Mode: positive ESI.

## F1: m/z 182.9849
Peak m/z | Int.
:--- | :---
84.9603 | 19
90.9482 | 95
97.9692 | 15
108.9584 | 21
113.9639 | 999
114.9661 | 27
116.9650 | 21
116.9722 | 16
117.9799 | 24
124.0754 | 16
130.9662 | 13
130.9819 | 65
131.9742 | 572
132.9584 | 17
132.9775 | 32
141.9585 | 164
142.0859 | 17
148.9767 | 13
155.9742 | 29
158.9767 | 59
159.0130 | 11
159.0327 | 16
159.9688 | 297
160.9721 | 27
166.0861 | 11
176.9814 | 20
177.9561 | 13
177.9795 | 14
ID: Likely inorganic or metal-containing ion. tR 47 s.

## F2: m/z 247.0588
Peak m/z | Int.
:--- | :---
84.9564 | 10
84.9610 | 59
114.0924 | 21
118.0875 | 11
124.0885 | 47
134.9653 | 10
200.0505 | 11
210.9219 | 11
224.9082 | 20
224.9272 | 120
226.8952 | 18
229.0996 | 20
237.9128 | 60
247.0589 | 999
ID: Ion formula C9H12KN4O2+; adduct and structure open. Another ion of the same compound would help confirm this. tR 47 s.

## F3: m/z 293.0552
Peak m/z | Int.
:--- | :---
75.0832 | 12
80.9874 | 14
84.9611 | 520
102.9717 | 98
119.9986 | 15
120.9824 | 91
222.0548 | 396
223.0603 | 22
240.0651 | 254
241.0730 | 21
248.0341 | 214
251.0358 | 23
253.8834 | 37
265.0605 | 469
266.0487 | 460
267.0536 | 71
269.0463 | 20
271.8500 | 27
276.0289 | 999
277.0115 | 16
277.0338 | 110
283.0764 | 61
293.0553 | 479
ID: Reads as iron adduct ion (FeC10H18N2O3Na+). tR 48 s.

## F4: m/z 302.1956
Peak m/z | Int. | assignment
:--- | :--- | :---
81.0712 | 64 | 
84.0822 | 21 | 
102.0917 | 999 | C5H12NO+
103.0961 | 62 | 
123.1169 | 283 | C9H15+
124.1216 | 35 | 
128.1086 | 40 | 
184.1723 | 13 | 
226.8973 | 70 | 
263.0385 | 13 | 
269.0324 | 10 | 
272.9795 | 10 | 
280.8717 | 42 | 
291.0227 | 15 | 
302.1958 | 699 | precursor
ID: Ion C15H28NO5+, likely [M+H]+ of C15H27NO5; structure open. A better scan would help confirm this. tR 48 s.
Ranked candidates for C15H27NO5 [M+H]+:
  CC1(C)CC(O)CC(C)(C)N1CCOC(=O)CCC(=O)O 0.42
  none of these 0.58

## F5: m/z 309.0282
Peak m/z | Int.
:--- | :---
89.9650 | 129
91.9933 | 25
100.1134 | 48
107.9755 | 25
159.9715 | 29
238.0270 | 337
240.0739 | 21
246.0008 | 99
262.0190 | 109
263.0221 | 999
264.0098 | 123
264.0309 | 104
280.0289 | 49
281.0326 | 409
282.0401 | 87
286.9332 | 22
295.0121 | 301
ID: Ranked ion formulas (unconfirmed): C13H10ClN2O5+ 0.22. tR 49 s.

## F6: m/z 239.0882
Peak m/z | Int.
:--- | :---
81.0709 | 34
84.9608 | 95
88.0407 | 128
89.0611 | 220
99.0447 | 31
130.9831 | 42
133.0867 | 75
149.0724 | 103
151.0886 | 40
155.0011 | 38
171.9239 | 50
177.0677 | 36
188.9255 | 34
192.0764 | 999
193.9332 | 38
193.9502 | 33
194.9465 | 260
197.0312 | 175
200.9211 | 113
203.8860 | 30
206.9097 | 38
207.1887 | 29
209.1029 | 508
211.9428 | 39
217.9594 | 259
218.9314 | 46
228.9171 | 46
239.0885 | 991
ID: Ion formula C10H16NaO5+; adduct and structure open. Another ion of the same compound would help confirm this. tR 50 s.

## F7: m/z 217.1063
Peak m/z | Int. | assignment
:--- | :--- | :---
83.0498 | 151 | C5H7O+
84.9608 | 24 | 
85.0659 | 25 | 
87.0453 | 21 | 
89.0244 | 22 | 
89.0612 | 104 | 
101.0601 | 125 | C5H9O2+
111.0443 | 497 | C6H7O2+
112.0487 | 24 | 
113.0608 | 22 | 
114.0928 | 59 | 
127.0769 | 60 | 
129.0546 | 266 | C6H9O3+ (loss of C4H8O2)
142.0397 | 29 | 
149.0720 | 20 | 
155.0701 | 999 | 
156.0736 | 112 | 
172.9544 | 46 | 
173.0810 | 837 | C8H13O4+ (loss of C2H4O)
174.0869 | 103 | 
191.0840 | 77 | 
193.8925 | 20 | 
193.9509 | 64 | 
194.9434 | 658 | 
195.9432 | 90 | 
199.0975 | 93 | C10H15O4+ (loss of H2O)
212.9574 | 76 | 
217.1062 | 962 | precursor
ID: Tentatively Lactone G (AA-DEG), O=C1CCCCC(=O)OCCOCCO1 (C10H16O5, [M+H]+). A better scan would help confirm this. tR 51 s.
Ranked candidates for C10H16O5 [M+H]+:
  Lactone G (AA-DEG), O=C1CCCCC(=O)OCCOCCO1 0.55
  none of these 0.45

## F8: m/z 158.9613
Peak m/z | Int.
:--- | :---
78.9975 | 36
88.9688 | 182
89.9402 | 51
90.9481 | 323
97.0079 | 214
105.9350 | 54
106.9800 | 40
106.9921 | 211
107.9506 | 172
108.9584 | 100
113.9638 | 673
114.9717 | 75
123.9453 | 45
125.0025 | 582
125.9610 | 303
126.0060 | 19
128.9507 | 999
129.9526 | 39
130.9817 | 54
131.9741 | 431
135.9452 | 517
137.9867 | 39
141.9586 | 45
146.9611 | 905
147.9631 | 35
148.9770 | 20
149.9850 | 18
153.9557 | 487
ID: Likely inorganic or metal-containing ion. tR 52 s.

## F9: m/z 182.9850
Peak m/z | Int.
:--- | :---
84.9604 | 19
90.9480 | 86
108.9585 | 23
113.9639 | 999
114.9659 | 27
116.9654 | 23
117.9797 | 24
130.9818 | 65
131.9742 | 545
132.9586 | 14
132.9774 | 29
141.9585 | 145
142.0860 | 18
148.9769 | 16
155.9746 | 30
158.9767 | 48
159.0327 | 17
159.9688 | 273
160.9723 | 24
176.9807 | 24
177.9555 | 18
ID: Likely inorganic or metal-containing ion. tR 52 s.

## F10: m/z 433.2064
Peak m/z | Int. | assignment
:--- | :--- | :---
83.0496 | 61 | C5H7O+
83.0861 | 14 | 
89.0235 | 12 | 
101.0601 | 22 | 
111.0442 | 145 | C6H7O2+
113.0598 | 11 | 
127.0754 | 48 | C7H11O2+
129.0547 | 50 | C6H9O3+
137.0596 | 13 | 
155.0701 | 999 | 
156.0735 | 101 | 
173.0807 | 208 | C8H13O4+
174.0838 | 28 | 
199.0966 | 23 | 
217.1067 | 147 | C10H17O5+
218.1103 | 21 | 
261.1326 | 24 | 
345.1534 | 15 | 
389.1801 | 81 | C18H29O9+ (loss of C2H4O)
390.1841 | 20 | 
433.2063 | 349 | precursor
ID: Tentatively 1,4,7,14,17,20-hexaoxacyclohexacosane-8,13,21,26-tetrone, O=C1CCCCC(=O)OCCOCCOC(=O)CCCCC(=O)OCCOCCO1 (C20H32O10, [M+H]+). Likely class: Carboxylic acids and derivatives. tR 53 s.
Ranked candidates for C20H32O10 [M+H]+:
  1,4,7,14,17,20-hexaoxacyclohexacosane-8,13,21,26-tetrone, O=C1CCCCC(=O)OCCOCCOC(=O)CCCCC(=O)OCCOCCO1 0.67
  none of these 0.33

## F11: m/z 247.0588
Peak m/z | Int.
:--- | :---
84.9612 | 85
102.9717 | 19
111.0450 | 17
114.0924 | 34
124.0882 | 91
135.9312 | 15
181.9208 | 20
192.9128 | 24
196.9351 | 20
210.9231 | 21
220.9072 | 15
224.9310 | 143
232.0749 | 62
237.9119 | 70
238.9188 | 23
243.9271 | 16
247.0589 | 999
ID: Ion formula probably C9H12KN4O2+. Another ion of the same compound would help confirm this. tR 53 s.

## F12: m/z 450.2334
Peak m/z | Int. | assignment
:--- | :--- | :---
85.9039 | 24 | 
111.0457 | 169 | 
123.0931 | 30 | 
140.1803 | 33 | 
155.0700 | 999 | 
156.0750 | 59 | 
173.0829 | 231 | 
180.0589 | 219 | 
217.1064 | 218 | C10H17O5+
261.1355 | 28 | 
339.0407 | 33 | 
345.1586 | 34 | 
389.1859 | 151 | 
433.2063 | 902 | C20H33O10+ (loss of NH3)
434.2100 | 246 | 
445.2884 | 33 | 
ID: Ion C20H36NO10+, likely [M+NH4]+ of C20H32O10; structure open. A better scan would help confirm this. tR 53 s.
Ranked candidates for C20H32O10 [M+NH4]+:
  1,4,7,14,17,20-hexaoxacyclohexacosane-8,13,21,26-tetrone, O=C1CCCCC(=O)OCCOCCOC(=O)CCCCC(=O)OCCOCCO1 0.37
  none of these 0.63

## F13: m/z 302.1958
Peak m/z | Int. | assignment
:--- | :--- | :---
81.0713 | 82 | 
84.0820 | 14 | 
89.0292 | 10 | 
95.0872 | 14 | 
96.0967 | 11 | 
102.0916 | 999 | C5H12NO+
103.0962 | 67 | 
123.1169 | 272 | C9H15+
124.1210 | 17 | 
128.1081 | 40 | 
149.8854 | 11 | 
208.8848 | 23 | 
226.8974 | 71 | 
236.9787 | 11 | 
280.8706 | 21 | 
302.1957 | 729 | precursor
ID: Ion formula C15H28NO5+; adduct and structure open. A better scan would help confirm this. tR 54 s.
Ranked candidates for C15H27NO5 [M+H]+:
  CC1(C)CC(OC(=O)CCC(=O)O)CC(C)(C)N1CCO 0.12
  none of these 0.88

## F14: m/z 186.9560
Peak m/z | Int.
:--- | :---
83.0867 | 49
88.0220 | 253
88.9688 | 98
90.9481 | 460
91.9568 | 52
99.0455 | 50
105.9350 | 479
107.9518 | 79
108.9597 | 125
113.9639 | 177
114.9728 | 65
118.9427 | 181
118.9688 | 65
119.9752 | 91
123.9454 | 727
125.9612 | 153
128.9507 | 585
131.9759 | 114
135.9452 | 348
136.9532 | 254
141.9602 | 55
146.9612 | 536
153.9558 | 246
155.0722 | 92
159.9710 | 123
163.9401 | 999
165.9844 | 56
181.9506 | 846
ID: Likely inorganic or metal-containing ion. tR 54 s.

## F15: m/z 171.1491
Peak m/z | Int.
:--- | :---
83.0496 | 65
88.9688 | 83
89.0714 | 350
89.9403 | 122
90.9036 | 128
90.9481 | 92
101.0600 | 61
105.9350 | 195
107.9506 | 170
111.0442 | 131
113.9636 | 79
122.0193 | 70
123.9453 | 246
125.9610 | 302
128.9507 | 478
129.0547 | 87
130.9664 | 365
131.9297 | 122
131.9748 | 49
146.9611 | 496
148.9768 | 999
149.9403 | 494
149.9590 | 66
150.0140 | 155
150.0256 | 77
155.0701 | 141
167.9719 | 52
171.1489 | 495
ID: Ion formula probably C9H19N2O+. A better scan would help confirm this. Some main peaks are unassigned, so the spectrum may be mixed. tR 54 s.

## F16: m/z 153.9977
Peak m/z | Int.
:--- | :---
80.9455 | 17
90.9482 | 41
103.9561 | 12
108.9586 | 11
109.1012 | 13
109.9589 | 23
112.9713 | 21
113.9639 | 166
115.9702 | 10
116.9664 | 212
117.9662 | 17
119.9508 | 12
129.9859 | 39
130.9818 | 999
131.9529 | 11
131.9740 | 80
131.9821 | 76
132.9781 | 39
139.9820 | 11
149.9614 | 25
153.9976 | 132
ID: Likely inorganic or metal-containing ion. tR 55 s.

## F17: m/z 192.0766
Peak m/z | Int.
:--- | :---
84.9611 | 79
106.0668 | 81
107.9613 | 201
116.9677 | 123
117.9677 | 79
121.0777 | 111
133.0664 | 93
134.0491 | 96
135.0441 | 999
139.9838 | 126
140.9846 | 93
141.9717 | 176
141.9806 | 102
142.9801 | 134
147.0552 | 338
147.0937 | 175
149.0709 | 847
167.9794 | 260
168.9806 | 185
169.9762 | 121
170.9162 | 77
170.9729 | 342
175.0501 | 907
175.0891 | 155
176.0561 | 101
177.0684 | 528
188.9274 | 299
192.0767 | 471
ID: Ion C9H10N3O2+, likely [M+H]+ of C9H9N3O2; structure open. tR 55 s.

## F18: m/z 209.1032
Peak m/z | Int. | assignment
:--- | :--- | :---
84.9612 | 16 | 
89.0605 | 12 | 
103.0757 | 43 | C5H11O2+
106.0666 | 19 | 
121.0778 | 30 | 
124.0772 | 15 | 
147.0553 | 37 | 
149.0729 | 271 | 
150.0763 | 31 | 
151.0404 | 15 | 
167.0816 | 27 | 
175.0527 | 98 | 
175.0890 | 38 | 
185.9276 | 43 | 
186.9682 | 24 | 
187.9192 | 20 | 
190.9368 | 24 | 
191.0843 | 73 | 
192.0524 | 34 | 
192.0765 | 999 | C9H10N3O2+ (loss of NH3)
193.0827 | 143 | 
193.0993 | 47 | 
200.9216 | 84 | 
203.9382 | 154 | 
205.9314 | 18 | 
209.1064 | 57 | 
ID: Ion formula probably C9H13N4O2+. A better scan would help confirm this. tR 55 s.
Ranked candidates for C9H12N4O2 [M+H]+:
  [3-(carbamoylamino)-4-methylphenyl]urea, Cc1ccc(NC(N)=O)cc1NC(N)=O 0.33
  none of these 0.67

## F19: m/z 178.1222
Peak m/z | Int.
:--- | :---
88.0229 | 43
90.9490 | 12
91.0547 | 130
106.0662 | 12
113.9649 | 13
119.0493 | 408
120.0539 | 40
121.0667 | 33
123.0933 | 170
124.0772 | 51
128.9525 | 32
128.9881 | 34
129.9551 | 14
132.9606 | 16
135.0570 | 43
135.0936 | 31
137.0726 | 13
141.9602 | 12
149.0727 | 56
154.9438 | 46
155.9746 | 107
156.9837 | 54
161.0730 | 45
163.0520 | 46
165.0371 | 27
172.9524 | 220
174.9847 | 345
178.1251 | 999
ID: Losses from the precursor: C3H9N to 119.0493. Small ions: 91.0547 C7H7+. Often a marker: 91.0547 (benzyl or tropylium); isomers are possible. tR 56 s.

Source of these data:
Organism: Homo sapiens
Acquired on: Q Exactive
Preparation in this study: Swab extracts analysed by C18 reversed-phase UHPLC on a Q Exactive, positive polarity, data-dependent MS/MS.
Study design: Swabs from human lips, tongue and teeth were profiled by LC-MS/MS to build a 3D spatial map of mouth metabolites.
Method: C18 RP-UHPLC, Q Exactive, positive mode
Material: mouth swab
Data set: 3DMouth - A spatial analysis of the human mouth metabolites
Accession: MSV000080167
